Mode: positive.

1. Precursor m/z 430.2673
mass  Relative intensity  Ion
430.2664  100  C19H36N5O6+ (precursor)
147.0765  89  C5H11N2O3+
163.0699  56
129.1028  42  C6H13N2O+
171.1110  39
237.1313  36
86.0978  35  C5H12N+
166.0596  33
147.1100  27
260.2017  22  C17H26NO+
130.0486  21
76.0403  19  C2H6NO2+
428.7482  18
260.1620  18  C11H22N3O4+
130.0860  18  C6H12NO2+
146.0641  17
150.0772  17
209.1396  17
116.0716  17  C5H10NO2+
309.1449  16
370.2449  15  C17H32N5O4+ (C2H4O2 lost)
238.1391  15
110.0707  15
317.1811  14
162.0903  13
120.0806  12  C8H10N+
151.0837  12
242.1455  12
351.2198  12
415.2141  11
424.9886  11
84.0809  11  C5H10N+
101.0704  11
419.2027  11
427.8572  11
428.1931  11
Annotation: Best ion formula, uncertain: C19H36N5O6+. This scan alone may not settle the call. Confidence 0.76. tR 210 s.

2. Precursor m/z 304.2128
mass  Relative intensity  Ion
304.2118  100  C15H30NO5+ (precursor)
85.0290  35  C4H5O2+
145.0508  8  C6H9O4+
144.1049  7
227.1259  5
125.0941  2
83.0871  2
116.0700  2
147.1238  2
97.1038  2
158.1061  2
103.0421  2
106.0819  1
246.0953  1
302.2202  1
113.0617  1
125.0638  1
146.1150  1
143.0701  1
90.0943  1
194.0509  1
213.0860  1
98.0951  1
157.0669  1
201.1668  1
258.1473  1
285.2261  1
163.0710  1
170.0796  1
244.0314  1
143.1109  1
146.0681  1
161.0968  1
228.1306  1
245.1378  1
89.1070  1
Annotation: Best ion formula, uncertain: C15H30NO5+. This scan alone may not settle the call. Confidence 0.78. tR 245 s.

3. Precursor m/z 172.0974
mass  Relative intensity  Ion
172.0967  100  C8H14NO3+ (precursor)
126.0924  37  C7H12NO+ (CH2O2 lost)
130.0862  22  C6H12NO2+ (C2H2O lost)
84.0822  17  C5H10N+ (C3H4O3 lost)
132.0014  5
130.0071  4
128.1079  3  C7H14NO+ (CO2 lost)
108.0815  3  C7H10N+ (CH2O2 + H2O lost)
84.0668  3
127.0933  3
131.0558  2
162.0115  2
154.0869  2  C8H12NO2+ (H2O lost)
86.0956  2
126.9247  2
167.9862  2
86.0871  1
136.0659  1
Annotation: C8H14NO3+; most likely C8H13NO3 as [M+H]+. No structure assigned. This scan alone may not settle the call. Confidence 0.82. tR 207 s.
Candidates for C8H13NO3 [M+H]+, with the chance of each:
  1-acetylpiperidine-2-carboxylic acid, CC(=O)N1CCCCC1C(=O)O (27%)
  not listed (73%)

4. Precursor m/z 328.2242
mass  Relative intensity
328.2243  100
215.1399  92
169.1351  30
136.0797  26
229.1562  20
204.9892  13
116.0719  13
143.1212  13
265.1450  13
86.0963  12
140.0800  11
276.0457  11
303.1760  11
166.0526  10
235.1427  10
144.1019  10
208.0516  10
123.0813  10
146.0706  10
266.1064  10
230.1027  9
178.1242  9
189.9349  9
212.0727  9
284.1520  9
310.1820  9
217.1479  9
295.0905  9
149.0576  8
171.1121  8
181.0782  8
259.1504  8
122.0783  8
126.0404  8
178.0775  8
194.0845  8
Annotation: By mass alone: 169.1351 C9H17N2O+, 123.0813 C8H11O+, 116.0719 C5H10NO2+, 86.0963 C5H12N+. Candidate ion formulas, none certain: C16H30N3O4+, score 0.10. tR 214 s.

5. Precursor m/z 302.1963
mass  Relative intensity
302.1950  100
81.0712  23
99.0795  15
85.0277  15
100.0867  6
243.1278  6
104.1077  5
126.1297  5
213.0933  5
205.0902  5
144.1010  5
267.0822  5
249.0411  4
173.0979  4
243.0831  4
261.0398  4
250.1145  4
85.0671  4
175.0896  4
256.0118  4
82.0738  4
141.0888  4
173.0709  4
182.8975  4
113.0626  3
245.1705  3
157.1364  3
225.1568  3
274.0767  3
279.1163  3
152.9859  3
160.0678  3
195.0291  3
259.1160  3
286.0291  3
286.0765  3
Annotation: By mass alone: 104.1077 C5H14NO+, 100.0867 C4H10N3+. tR 214 s.

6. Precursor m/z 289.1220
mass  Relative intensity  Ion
158.1178  100  C8H16NO2+
289.1223  15  C12H21N2O4S+ (precursor)
132.0123  11  C4H6NO2S+
112.1115  10
159.1189  8
86.0959  8  C5H12N+
110.0712  6
136.0774  5
243.1254  5
130.1231  5  C7H16NO+
246.0845  4
278.1168  4
244.1613  4
132.0793  3
175.0653  3
262.0727  3
279.1235  3
102.0452  3
116.0705  3
145.0542  3
160.0914  3
195.1093  3
120.0647  3
170.0787  3
185.0953  3
231.1237  3
164.0862  3
227.1192  3
172.0155  3
183.0095  3
260.2022  3
168.9592  3
234.1473  3
242.1111  3
178.0761  3
285.0960  3
Annotation: Best ion formula, uncertain: C12H21N2O4S+. Likely class: Carboxylic acids and derivatives. Confidence 0.55. tR 192 s.

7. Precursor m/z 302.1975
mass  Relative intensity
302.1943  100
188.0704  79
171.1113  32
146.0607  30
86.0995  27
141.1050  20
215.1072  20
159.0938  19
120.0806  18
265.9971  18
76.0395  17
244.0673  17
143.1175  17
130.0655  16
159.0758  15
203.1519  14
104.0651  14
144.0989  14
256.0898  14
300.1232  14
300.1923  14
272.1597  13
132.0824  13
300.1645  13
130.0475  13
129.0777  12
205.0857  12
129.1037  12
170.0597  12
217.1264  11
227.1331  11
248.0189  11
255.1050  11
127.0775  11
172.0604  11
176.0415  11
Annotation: By mass alone: 129.1037 C6H13N2O+, 76.0395 C2H6NO2+. tR 209 s.

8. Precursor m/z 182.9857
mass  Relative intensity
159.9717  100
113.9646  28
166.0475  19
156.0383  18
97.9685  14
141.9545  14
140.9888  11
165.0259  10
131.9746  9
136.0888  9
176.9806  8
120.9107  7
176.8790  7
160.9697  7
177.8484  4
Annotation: Reads as inorganic or metal-containing ion. Confidence 0.80. tR 163 s.

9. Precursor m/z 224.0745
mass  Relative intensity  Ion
224.0754  100  C11H14NO2S+ (precursor)
135.0268  41  C8H7S+ (C3H7NO2 lost)
120.0805  23  C8H10N+
178.0693  7  C10H12NS+ (CH2O2 lost)
207.0463  7
144.0828  5
119.0647  3
137.0212  3
103.0564  2
136.0299  2
163.0613  2
121.0879  2
147.1071  2
159.9581  2
153.0003  2
159.0411  2
180.1055  2
207.0037  2
128.0627  1
199.1860  1
132.0788  1
188.0263  1
120.0085  1
200.9922  1
Annotation: C11H14NO2S+; most likely C11H13NO2S as [M+H]+. No structure assigned. This scan alone may not settle the call. Confidence 0.71. tR 213 s.
Candidates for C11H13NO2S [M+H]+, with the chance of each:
  2-(4-methylphenyl)-1,3-thiazolidine-4-carboxylic acid, Cc1ccc(C2NC(C(=O)O)CS2)cc1 (28%)
  2-benzyl-1,3-thiazolidine-4-carboxylic acid, O=C(O)C1CSC(Cc2ccccc2)N1 (3%)
  not listed (69%)

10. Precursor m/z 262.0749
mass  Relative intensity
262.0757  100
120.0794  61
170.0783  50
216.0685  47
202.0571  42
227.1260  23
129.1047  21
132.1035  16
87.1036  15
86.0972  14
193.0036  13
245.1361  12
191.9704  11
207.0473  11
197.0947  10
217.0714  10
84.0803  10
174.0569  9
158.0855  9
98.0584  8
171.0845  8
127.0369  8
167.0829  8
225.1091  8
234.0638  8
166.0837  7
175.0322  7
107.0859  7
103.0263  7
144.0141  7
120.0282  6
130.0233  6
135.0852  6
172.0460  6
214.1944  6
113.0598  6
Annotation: By mass alone: 107.0859 C8H11+, 86.0972 C5H12N+, 84.0803 C5H10N+. tR 259 s.

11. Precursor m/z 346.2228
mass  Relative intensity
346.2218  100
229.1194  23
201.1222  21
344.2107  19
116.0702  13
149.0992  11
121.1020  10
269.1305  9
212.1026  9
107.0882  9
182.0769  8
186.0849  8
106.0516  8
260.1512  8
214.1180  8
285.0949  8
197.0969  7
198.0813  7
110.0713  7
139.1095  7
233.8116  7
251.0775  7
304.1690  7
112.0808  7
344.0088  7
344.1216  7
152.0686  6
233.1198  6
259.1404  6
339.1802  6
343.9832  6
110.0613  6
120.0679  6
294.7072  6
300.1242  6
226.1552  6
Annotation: By mass alone: 121.1020 C9H13+, 110.0713 C5H8N3+, 110.0613 C6H8NO+. tR 205 s.

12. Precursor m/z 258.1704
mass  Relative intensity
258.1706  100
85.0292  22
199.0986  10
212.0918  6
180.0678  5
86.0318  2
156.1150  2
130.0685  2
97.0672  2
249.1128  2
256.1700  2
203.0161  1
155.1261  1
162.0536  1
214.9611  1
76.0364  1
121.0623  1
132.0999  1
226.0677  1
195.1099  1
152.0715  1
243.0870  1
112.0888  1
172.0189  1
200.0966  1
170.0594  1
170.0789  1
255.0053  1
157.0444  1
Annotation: Ion formula C13H24NO4+; adduct and structure open. tR 205 s.

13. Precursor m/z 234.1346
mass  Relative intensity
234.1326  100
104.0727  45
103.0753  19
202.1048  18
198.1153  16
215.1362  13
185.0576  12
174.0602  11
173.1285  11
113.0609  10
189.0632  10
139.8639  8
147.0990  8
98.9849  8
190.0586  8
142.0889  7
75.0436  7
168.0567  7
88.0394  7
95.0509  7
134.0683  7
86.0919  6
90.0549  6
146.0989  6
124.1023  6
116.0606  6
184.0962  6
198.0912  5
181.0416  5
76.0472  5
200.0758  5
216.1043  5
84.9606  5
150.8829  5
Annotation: By mass alone: 113.0609 C6H9O2+, 90.0549 C3H8NO2+, 88.0394 C3H6NO2+, 75.0436 C3H7O2+. tR 194 s.

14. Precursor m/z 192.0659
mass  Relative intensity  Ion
192.0660  100  C10H10NO3+ (precursor)
146.0603  97  C9H8NO+ (CH2O2 lost)
174.0570  28
150.0545  18
94.0659  15  C6H8N+ (C4H2O3 lost)
99.0085  11  C4H3O3+ (C6H7N lost)
132.0449  8  C8H6NO+ (C2H4O2 lost)
175.0615  6
164.0691  6
104.0471  6
147.0662  5
120.0431  4
150.0346  3
168.9974  2
156.0647  2
136.0780  2
95.0696  2
169.1271  2
134.0419  2
138.1402  2
Annotation: C10H10NO3+; most likely C10H9NO3 as [M+H]+. No structure assigned. This scan alone may not settle the call. Confidence 0.79. tR 264 s.

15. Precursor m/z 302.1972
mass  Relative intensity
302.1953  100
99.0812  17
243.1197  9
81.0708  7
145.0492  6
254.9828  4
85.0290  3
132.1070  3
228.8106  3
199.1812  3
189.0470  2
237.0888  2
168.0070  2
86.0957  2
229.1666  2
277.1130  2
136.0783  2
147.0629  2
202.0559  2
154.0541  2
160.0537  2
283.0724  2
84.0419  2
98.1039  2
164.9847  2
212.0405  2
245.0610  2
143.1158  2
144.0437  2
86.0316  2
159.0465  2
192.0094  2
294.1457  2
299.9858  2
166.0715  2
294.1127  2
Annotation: By mass alone: 99.0812 C6H11O+, 85.0290 C4H5O2+, 81.0708 C6H9+. tR 217 s.

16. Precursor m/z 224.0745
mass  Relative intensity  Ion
224.0744  100  C11H14NO2S+ (precursor)
135.0269  33  C8H7S+ (C3H7NO2 lost)
120.0811  13  C8H10N+
207.0470  5
178.0688  4  C10H12NS+ (CH2O2 lost)
136.0314  3
179.1199  2
119.0754  1
85.0526  1
76.0233  1
122.9145  1
120.0173  1
132.0139  1
132.0859  1
134.9254  1
161.0419  1
182.9803  1
209.0466  1
141.9624  1
149.0142  1
195.0421  1
130.0302  1
117.0557  1
167.0292  1
Annotation: Best ion formula, uncertain: C11H14NO2S+. This scan alone may not settle the call. Confidence 0.76. tR 214 s.
Candidates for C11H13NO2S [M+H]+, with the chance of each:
  2-(4-methylphenyl)-1,3-thiazolidine-4-carboxylic acid, Cc1ccc(C2NC(C(=O)O)CS2)cc1 (21%)
  2-(2-methylphenyl)-1,3-thiazolidine-4-carboxylic acid, Cc1ccccc1C1NC(C(=O)O)CS1 (11%)
  2-benzyl-1,3-thiazolidine-4-carboxylic acid, O=C(O)C1CSC(Cc2ccccc2)N1 (5%)
  not listed (63%)

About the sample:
MS platform: maXis
Study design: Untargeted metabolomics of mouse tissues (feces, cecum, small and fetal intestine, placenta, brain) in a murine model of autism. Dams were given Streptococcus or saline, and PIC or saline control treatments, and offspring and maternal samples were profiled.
Run type: pooled QC
Project: CalTech murine model autism study
Accession: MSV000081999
